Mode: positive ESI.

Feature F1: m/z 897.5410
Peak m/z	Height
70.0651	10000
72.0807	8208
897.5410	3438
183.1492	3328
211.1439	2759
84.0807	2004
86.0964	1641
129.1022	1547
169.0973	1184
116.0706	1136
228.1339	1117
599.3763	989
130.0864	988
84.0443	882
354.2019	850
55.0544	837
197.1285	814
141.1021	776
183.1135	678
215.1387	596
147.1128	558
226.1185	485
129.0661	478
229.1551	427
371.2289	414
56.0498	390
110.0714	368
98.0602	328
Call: Fragments with one fitting formula: 169.0973 C8H13N2O2+, 147.1128 C6H15N2O2+, 141.1021 C7H13N2O+, 130.0864 C6H12NO2+, 129.1022 C6H13N2O+, 116.0706 C5H10NO2+, 86.0964 C5H12N+, 84.0807 C5H10N+, 84.0443 C4H6NO+, 72.0807 C4H10N+, 70.0651 C4H8N+, 55.0544 C4H7+. Often a marker: 86.0964 (leucine or isoleucine immonium), 84.0807 (lysine or pipecolate immonium), 70.0651 (proline immonium); isomers are possible. Retention time: 238 s.

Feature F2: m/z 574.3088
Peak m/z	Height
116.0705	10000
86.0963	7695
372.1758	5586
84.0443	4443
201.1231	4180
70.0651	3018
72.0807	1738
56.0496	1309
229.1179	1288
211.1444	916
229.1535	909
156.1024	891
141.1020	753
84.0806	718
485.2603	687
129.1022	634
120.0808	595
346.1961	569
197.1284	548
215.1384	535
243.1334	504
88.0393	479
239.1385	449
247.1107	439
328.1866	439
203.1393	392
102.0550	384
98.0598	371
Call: C25H44N5O10+; most likely C25H43N5O10 as [M+H]+. No structure assigned. This scan alone may not settle the call. (p = 0.85). Retention time: 254 s.
Peak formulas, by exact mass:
  485.2603 C22H37N4O8+
  372.1758 C16H26N3O7+
  346.1961 C15H28N3O6+
  328.1866 C15H26N3O5+
  247.1107 C18H15O+
  243.1334 C11H19N2O4+
  239.1385 C12H19N2O3+
  229.1179 C10H17N2O4+
  215.1384 C10H19N2O3+
  211.1444 C11H19N2O2+
  201.1231 C9H17N2O3+
  197.1284 C10H17N2O2+
  156.1024 C8H14NO2+
  141.1020 C7H13N2O+
  129.1022 C6H13N2O+
  120.0808 C8H10N+
  116.0705 C5H10NO2+
  88.0393 C3H6NO2+
  86.0963 C5H12N+
  84.0806 C5H10N+
  84.0443 C4H6NO+
  72.0807 C4H10N+
  70.0651 C4H8N+
  56.0496 C3H6N+

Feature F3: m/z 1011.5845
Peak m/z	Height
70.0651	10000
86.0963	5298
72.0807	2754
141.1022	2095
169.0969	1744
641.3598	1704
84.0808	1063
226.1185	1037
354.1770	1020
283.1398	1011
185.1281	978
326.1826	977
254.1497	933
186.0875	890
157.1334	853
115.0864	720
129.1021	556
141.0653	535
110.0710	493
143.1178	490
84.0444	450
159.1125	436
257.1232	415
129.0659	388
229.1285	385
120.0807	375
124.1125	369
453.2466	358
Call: C50H79N10O12+; most likely C25H39N5O6 as [2M+H]+. No structure assigned. This ion alone may not settle the call. (p = 0.81). Retention time: 251 s.
Peak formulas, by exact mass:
  283.1398 C12H19N4O4+
  257.1232 C9H21O8+
  254.1497 C12H20N3O3+
  226.1185 C10H16N3O3+
  186.0875 C7H12N3O3+
  185.1281 C9H17N2O2+
  169.0969 C8H13N2O2+
  159.1125 C7H15N2O2+
  157.1334 C8H17N2O+
  143.1178 C7H15N2O+
  141.1022 C7H13N2O+
  141.0653 C6H9N2O2+
  129.1021 C6H13N2O+
  115.0864 C5H11N2O+
  110.0710 C5H8N3+
  86.0963 C5H12N+
  84.0808 C5H10N+
  84.0444 C4H6NO+
  72.0807 C4H10N+
  70.0651 C4H8N+

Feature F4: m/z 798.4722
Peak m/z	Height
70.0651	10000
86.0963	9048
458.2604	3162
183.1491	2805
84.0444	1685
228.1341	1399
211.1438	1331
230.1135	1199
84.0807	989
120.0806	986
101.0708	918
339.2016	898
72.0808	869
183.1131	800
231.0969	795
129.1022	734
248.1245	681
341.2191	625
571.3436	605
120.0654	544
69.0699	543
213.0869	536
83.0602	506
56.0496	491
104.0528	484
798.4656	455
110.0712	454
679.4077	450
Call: Fragments with one fitting formula: 129.1022 C6H13N2O+, 120.0806 C8H10N+, 120.0654 C4H10NO3+, 101.0708 C4H9N2O+, 86.0963 C5H12N+, 84.0807 C5H10N+, 84.0444 C4H6NO+, 83.0602 C4H7N2+, 72.0808 C4H10N+, 70.0651 C4H8N+, 69.0699 C5H9+. Often a marker: 86.0963 (leucine or isoleucine immonium), 84.0444 (glutamate or glutamine fragment), 70.0651 (proline immonium); isomers are possible. Retention time: 264 s.

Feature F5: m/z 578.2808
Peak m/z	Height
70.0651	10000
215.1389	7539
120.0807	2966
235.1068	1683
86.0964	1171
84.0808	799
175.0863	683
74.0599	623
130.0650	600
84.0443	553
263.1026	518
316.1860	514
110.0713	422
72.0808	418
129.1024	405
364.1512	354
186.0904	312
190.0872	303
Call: Best ion formula, uncertain: C27H40N5O9+. (p = 0.58). Retention time: 244 s.
Peak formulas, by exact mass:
  316.1860 C14H26N3O5+
  263.1026 C13H15N2O4+
  235.1068 C12H15N2O3+
  215.1389 C10H19N2O3+
  175.0863 C10H11N2O+
  130.0650 C9H8N+
  129.1024 C6H13N2O+
  120.0807 C8H10N+
  110.0713 C5H8N3+
  86.0964 C5H12N+
  84.0808 C5H10N+
  84.0443 C4H6NO+
  74.0599 C3H8NO+
  72.0808 C4H10N+
  70.0651 C4H8N+

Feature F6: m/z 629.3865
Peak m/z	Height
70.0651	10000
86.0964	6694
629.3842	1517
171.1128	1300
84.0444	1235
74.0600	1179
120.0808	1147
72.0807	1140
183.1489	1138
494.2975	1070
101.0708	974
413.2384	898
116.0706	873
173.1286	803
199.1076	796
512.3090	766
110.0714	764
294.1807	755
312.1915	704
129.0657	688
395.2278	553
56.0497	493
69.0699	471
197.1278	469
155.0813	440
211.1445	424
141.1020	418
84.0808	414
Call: C29H53N6O9+; most likely C29H52N6O9 as [M+H]+. No structure assigned. (p = 0.76). Retention time: 253 s.
Peak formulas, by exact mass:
  629.3842 C29H53N6O9+ precursor
  494.2975 C24H40N5O6+
  413.2384 C19H33N4O6+
  312.1915 C15H26N3O4+
  294.1807 C15H24N3O3+
  211.1445 C11H19N2O2+
  199.1076 C9H15N2O3+
  197.1278 C10H17N2O2+
  183.1489 C10H19N2O+
  173.1286 C8H17N2O2+
  171.1128 C8H15N2O2+
  155.0813 C7H11N2O2+
  141.1020 C7H13N2O+
  129.0657 C5H9N2O2+
  120.0808 C8H10N+
  116.0706 C5H10NO2+
  110.0714 C5H8N3+
  101.0708 C4H9N2O+
  86.0964 C5H12N+
  84.0808 C5H10N+
  84.0444 C4H6NO+
  74.0600 C3H8NO+
  72.0807 C4H10N+
  70.0651 C4H8N+
  69.0699 C5H9+
  56.0497 C3H6N+

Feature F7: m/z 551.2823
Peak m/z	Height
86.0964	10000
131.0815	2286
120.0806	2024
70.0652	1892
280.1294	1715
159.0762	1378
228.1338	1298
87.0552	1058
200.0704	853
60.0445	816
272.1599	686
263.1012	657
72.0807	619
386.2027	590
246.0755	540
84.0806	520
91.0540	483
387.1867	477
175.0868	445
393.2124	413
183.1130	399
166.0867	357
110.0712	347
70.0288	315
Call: Fragments with one fitting formula: 159.0762 C6H11N2O3+, 131.0815 C5H11N2O2+, 120.0806 C8H10N+, 87.0552 C3H7N2O+, 86.0964 C5H12N+, 84.0806 C5H10N+, 72.0807 C4H10N+, 70.0652 C4H8N+, 60.0445 C2H6NO+. Often a marker: 120.0806 (phenylalanine immonium), 86.0964 (leucine or isoleucine immonium), 70.0652 (proline immonium); isomers are possible. Ranked ion formulas (unconfirmed): C25H39N6O8+, score 0.28. Retention time: 253 s.

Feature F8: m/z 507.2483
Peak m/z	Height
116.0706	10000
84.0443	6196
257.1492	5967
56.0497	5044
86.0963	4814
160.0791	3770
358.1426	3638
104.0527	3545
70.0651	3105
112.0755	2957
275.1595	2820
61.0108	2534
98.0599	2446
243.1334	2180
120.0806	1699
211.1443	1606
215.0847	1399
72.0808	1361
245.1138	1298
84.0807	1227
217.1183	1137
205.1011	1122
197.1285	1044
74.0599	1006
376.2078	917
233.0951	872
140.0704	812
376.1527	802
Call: Ranked ion formulas (unconfirmed): C21H39N4O8S+, score 0.50. If right, neutral C21H38N4O8S, [M+H]+. If C21H39N4O8S+: peaks explained: 376.2078 C16H30N3O7+, 376.1527 C15H26N3O6S+, 358.1426 C15H24N3O5S+, 275.1595 C12H23N2O5+, 257.1492 C12H21N2O4+, 245.1138 C10H17N2O5+, 243.1334 C11H19N2O4+, 217.1183 C9H17N2O4+, 211.1443 C11H19N2O2+, 197.1285 C10H17N2O2+, 160.0791 C7H14NOS+, 140.0704 C7H10NO2+, 120.0806 C8H10N+, 116.0706 C5H10NO2+, 112.0755 C6H10NO+, 104.0527 C4H10NS+, 98.0599 C5H8NO+, 86.0963 C5H12N+, 84.0807 C5H10N+, 84.0443 C4H6NO+, 74.0599 C3H8NO+, 72.0808 C4H10N+, 70.0651 C4H8N+, 61.0108 C2H5S+, 56.0497 C3H6N+. Retention time: 244 s.

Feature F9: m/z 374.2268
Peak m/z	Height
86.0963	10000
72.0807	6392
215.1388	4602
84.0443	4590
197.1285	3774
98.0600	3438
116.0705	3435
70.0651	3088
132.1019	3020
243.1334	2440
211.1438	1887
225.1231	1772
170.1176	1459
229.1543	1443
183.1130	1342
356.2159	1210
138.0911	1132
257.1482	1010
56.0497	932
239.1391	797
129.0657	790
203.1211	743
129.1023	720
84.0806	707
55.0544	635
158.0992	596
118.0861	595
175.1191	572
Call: Best ion formula, uncertain: C17H32N3O6+. This scan alone may not settle the call. (p = 0.65). Retention time: 239 s.
Peak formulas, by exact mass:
  243.1334 C11H19N2O4+
  239.1391 C12H19N2O3+
  229.1543 C11H21N2O3+
  225.1231 C11H17N2O3+
  215.1388 C10H19N2O3+
  211.1438 C11H19N2O2+
  197.1285 C10H17N2O2+
  183.1130 C9H15N2O2+
  170.1176 C9H16NO2+
  138.0911 C8H12NO+
  132.1019 C6H14NO2+
  129.1023 C6H13N2O+
  129.0657 C5H9N2O2+
  118.0861 C5H12NO2+
  116.0705 C5H10NO2+
  98.0600 C5H8NO+
  86.0963 C5H12N+
  84.0806 C5H10N+
  84.0443 C4H6NO+
  72.0807 C4H10N+
  70.0651 C4H8N+
  56.0497 C3H6N+
  55.0544 C4H7+

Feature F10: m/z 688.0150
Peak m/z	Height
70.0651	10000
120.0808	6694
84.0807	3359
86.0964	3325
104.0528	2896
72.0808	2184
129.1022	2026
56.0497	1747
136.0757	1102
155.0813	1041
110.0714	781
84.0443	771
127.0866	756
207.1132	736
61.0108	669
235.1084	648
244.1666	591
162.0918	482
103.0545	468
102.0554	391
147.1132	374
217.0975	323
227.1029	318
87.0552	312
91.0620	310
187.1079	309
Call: Fragments with one fitting formula: 155.0813 C7H11N2O2+, 136.0757 C8H10NO+, 129.1022 C6H13N2O+, 127.0866 C6H11N2O+, 120.0808 C8H10N+, 110.0714 C5H8N3+, 86.0964 C5H12N+, 84.0807 C5H10N+, 84.0443 C4H6NO+, 72.0808 C4H10N+, 70.0651 C4H8N+, 56.0497 C3H6N+. Often a marker: 120.0808 (phenylalanine immonium), 86.0964 (leucine or isoleucine immonium), 84.0807 (lysine or pipecolate immonium); isomers are possible. Retention time: 261 s.

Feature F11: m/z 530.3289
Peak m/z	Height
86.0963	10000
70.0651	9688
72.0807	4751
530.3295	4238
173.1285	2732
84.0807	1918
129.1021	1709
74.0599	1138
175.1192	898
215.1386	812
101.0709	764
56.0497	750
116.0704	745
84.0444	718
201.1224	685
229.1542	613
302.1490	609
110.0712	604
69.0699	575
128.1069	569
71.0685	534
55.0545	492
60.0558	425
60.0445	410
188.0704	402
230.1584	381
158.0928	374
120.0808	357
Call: Best ion formula, uncertain: C23H44N7O7+. (p = 0.66). Retention time: 244 s.
Peak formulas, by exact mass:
  530.3295 C23H44N7O7+ precursor
  229.1542 C11H21N2O3+
  215.1386 C10H19N2O3+
  201.1224 C9H17N2O3+
  188.0704 C11H10NO2+
  175.1192 C6H15N4O2+
  173.1285 C8H17N2O2+
  129.1021 C6H13N2O+
  128.1069 C7H14NO+
  116.0704 C5H10NO2+
  110.0712 C5H8N3+
  101.0709 C4H9N2O+
  86.0963 C5H12N+
  84.0807 C5H10N+
  84.0444 C4H6NO+
  74.0599 C3H8NO+
  72.0807 C4H10N+
  70.0651 C4H8N+
  69.0699 C5H9+
  60.0445 C2H6NO+
  56.0497 C3H6N+
  55.0545 C4H7+

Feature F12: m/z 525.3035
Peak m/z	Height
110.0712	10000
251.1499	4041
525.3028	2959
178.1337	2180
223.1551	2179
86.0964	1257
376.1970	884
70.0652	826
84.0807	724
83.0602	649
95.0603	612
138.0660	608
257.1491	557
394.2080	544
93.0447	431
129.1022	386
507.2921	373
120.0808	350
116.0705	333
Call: Fragments with one fitting formula: 138.0660 C6H8N3O+, 110.0712 C5H8N3+, 95.0603 C5H7N2+, 86.0964 C5H12N+, 84.0807 C5H10N+, 83.0602 C4H7N2+, 70.0652 C4H8N+. Often a marker: 110.0712 (histidine immonium); isomers are possible. Ranked ion formulas (unconfirmed): C24H41N6O7+, score 0.41. Retention time: 237 s.

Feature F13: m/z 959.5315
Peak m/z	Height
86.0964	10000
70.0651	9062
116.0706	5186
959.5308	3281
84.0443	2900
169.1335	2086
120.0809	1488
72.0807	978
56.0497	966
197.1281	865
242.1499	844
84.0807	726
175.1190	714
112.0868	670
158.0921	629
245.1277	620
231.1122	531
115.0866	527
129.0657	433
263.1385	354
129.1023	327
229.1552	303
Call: Fragments with one fitting formula: 169.1335 C9H17N2O+, 158.0921 C6H12N3O2+, 120.0809 C8H10N+, 116.0706 C5H10NO2+, 115.0866 C5H11N2O+, 112.0868 C5H10N3+, 86.0964 C5H12N+, 84.0807 C5H10N+, 84.0443 C4H6NO+, 72.0807 C4H10N+, 70.0651 C4H8N+, 56.0497 C3H6N+. Often a marker: 86.0964 (leucine or isoleucine immonium), 84.0443 (glutamate or glutamine fragment), 70.0651 (proline immonium); isomers are possible. Retention time: 257 s.

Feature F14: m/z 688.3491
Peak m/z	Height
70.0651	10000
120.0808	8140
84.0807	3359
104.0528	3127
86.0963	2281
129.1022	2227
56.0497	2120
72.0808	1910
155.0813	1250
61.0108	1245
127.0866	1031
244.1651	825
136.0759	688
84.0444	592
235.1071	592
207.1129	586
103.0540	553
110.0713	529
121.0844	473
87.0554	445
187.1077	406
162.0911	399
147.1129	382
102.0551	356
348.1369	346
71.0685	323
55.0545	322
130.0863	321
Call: Fragments with one fitting formula: 155.0813 C7H11N2O2+, 136.0759 C8H10NO+, 129.1022 C6H13N2O+, 127.0866 C6H11N2O+, 120.0808 C8H10N+, 110.0713 C5H8N3+, 103.0540 C8H7+, 86.0963 C5H12N+, 84.0807 C5H10N+, 84.0444 C4H6NO+, 72.0808 C4H10N+, 70.0651 C4H8N+, 56.0497 C3H6N+. Often a marker: 120.0808 (phenylalanine immonium), 86.0963 (leucine or isoleucine immonium), 84.0807 (lysine or pipecolate immonium); isomers are possible. Retention time: 261 s.

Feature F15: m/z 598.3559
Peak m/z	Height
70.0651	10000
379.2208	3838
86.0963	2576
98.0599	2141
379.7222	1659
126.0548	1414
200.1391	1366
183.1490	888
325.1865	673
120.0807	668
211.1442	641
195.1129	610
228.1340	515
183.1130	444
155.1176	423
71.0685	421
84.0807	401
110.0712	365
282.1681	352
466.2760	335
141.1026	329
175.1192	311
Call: Fragments with one fitting formula: 126.0548 C6H8NO2+, 120.0807 C8H10N+, 98.0599 C5H8NO+, 86.0963 C5H12N+, 70.0651 C4H8N+. Often a marker: 86.0963 (leucine or isoleucine immonium), 70.0651 (proline immonium); isomers are possible. Retention time: 247 s.

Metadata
Organism or sample type: Mus musculus
MS platform: Q Exactive
Preparation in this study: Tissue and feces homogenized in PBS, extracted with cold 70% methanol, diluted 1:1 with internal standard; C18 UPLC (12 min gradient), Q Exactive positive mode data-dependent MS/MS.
Genotype: Baat knockout
Material: feces
Extract: 70% methanol
Project: BAAT knockout mouse metabolome
Keywords: Mouse, bile acid, BAAT
MassIVE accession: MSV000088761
